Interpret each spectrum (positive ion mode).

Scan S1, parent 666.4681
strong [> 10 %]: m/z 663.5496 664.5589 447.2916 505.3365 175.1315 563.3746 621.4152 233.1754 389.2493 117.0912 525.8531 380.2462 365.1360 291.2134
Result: Small ions: 117.0912 C6H13O2+. RT = 732 s

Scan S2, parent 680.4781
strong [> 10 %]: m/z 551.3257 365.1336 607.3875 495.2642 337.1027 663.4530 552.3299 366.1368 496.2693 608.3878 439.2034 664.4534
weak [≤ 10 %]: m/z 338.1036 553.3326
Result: [M+NH4]+ of C42H63O4P, probably Tris(2,4-di-tert-butylphenyl)phosphate, CC(C)(C)c1ccc(OP(=O)(Oc2ccc(C(C)(C)C)cc2C(C)(C)C)Oc2ccc(C(C)(C)C)cc2C(C)(C)C)c(C(C)(C)C)c1. Class: Organic phosphoric acids and derivatives. This scan alone may not settle the call. Confidence 0.75. RT = 756 s.
Chance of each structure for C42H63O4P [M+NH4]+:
- Tris(2,4-di-tert-butylphenyl)phosphate, CC(C)(C)c1ccc(OP(=O)(Oc2ccc(C(C)(C)C)cc2C(C)(C)C)Oc2ccc(C(C)(C)C)cc2C(C)(C)C)c(C(C)(C)C)c1 0.75
- something else 0.25
Annotated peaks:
- 439.2034 = C26H32O4P+
- 495.2642 = C30H40O4P+ loss of C12H27N
- 551.3257 = C34H48O4P+ loss of C8H19N
- 607.3875 = C38H56O4P+ loss of C4H11N
- 663.4530 = C42H64O4P+ loss of NH3

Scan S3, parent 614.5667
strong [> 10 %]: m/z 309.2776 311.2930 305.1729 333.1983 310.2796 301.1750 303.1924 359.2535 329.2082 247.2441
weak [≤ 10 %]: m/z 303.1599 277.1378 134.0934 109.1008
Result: Ion C37H76NO5+, likely [M+NH4]+ of C37H72O5; structure open. This scan alone may not settle the call. Confidence 0.72. RT = 729 s.
Annotated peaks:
- 109.1008 = C8H13+
- 309.2776 = C20H37O2+
- 311.2930 = C20H39O2+

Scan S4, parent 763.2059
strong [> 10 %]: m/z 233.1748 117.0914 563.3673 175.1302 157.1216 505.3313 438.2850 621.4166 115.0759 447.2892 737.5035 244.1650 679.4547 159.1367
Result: Tentatively CC(=O)OCC1OC(Oc2c(-c3ccc(O)cc3)oc3cc(OC4OC(CO)C(O)C(O)C4O)cc(O)c3c2=O)C(OC2OC(C)C(O)C(O)C2O)C(O)C1O or a related isomer (C35H42O21, [M+H-2H2O]+). Some main peaks are unassigned, so the spectrum may be mixed. RT = 762 s

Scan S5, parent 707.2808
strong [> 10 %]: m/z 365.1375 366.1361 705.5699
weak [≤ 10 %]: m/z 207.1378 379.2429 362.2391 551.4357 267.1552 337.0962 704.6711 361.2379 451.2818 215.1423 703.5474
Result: Tentative composition C40H44NaO10+. Confidence 0.59. RT = 748 s.
Annotated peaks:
- 207.1378 = C13H19O2+
- 215.1423 = C15H19O+
- 267.1552 = C13H24NaO4+
- 361.2379 = C22H33O4+
- 365.1375 = C22H21O5+

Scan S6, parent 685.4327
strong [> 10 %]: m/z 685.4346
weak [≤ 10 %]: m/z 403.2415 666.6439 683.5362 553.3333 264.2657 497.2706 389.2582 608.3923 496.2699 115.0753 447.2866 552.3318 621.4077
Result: Ion formula C42H63NaO4P+; adduct and structure open. This ion alone may not settle the call. RT = 754 s

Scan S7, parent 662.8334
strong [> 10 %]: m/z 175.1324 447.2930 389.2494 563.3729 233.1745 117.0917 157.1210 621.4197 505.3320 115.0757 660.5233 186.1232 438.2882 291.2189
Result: Small ions: 115.0757 C6H11O2+. RT = 736 s

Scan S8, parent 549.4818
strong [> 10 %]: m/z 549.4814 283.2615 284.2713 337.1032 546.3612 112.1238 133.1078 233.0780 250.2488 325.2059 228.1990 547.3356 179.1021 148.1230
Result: Tentative composition C33H66NaO4+. This ion alone may not settle the call. RT = 744 s

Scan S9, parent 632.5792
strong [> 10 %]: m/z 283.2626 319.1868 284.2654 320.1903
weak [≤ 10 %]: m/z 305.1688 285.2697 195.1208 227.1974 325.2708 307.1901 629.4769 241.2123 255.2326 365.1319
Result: Tentatively CCCCCCCCCCCCCCCC(=O)OCCOCCOCCOCCOCCCCCCCCCCCCC or a related isomer (C37H74O6, [M+NH4]+). Class: Fatty Acyls. Confidence 0.51. RT = 731 s.
Chance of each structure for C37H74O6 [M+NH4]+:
- CCCCCCCCCCCCCCCC(=O)OCCOCCOCCOCCOCCCCCCCCCCCCC 0.39
- something else 0.61
Annotated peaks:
- 283.2626 = C18H35O2+

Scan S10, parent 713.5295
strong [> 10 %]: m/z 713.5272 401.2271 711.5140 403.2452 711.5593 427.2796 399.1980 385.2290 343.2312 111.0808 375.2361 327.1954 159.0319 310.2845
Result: Small ions: 111.0808 C7H11O+. RT = 744 s

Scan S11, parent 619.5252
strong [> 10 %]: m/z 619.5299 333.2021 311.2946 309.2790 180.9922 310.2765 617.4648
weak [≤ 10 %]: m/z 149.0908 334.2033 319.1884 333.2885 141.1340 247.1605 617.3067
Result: Tentative composition C39H71O5+. This scan alone may not settle the call. RT = 737 s

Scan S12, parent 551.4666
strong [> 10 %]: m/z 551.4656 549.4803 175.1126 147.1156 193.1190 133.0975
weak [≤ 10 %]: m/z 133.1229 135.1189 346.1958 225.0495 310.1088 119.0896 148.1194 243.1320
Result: Small ions: 147.1156 C11H15+. RT = 748 s

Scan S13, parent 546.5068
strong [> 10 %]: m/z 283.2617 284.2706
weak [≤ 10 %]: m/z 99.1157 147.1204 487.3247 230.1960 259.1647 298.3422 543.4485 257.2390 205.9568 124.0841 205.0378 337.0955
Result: Ion C32H68NO5+, likely [M+NH4]+ of C32H64O5; structure open. Class: Fatty Acyls. This scan alone may not settle the call. Confidence 0.85. RT = 745 s.
Chance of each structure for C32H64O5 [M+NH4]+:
- 2-[2-(2-decoxyethoxy)ethoxy]ethyl hexadecanoate, CCCCCCCCCCCCCCCC(=O)OCCOCCOCCOCCCCCCCCCC 0.38
- something else 0.62
Annotated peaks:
- 99.1157 = C7H15+
- 283.2617 = C18H35O2+

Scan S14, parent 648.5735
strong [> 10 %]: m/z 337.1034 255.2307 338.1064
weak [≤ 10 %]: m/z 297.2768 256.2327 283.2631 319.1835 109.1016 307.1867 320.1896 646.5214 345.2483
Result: Tentative formulas, best first: C41H78NO2S+, score 0.60. Under C41H78NO2S+: fragments: 297.2768 C19H37O2+, 283.2631 C18H35O2+, 255.2307 C16H31O2+. RT = 752 s

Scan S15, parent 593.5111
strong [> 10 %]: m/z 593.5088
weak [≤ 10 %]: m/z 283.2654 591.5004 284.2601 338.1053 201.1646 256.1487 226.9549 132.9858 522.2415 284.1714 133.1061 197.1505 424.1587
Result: Tentative composition C35H70NaO5+. This ion alone may not settle the call. RT = 747 s

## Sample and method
Organism or sample type: Homo sapiens
MS platform: maXis
Study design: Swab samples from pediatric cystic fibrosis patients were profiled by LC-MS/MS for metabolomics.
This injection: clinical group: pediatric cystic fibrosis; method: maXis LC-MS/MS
Dataset: Pediatric CF samples
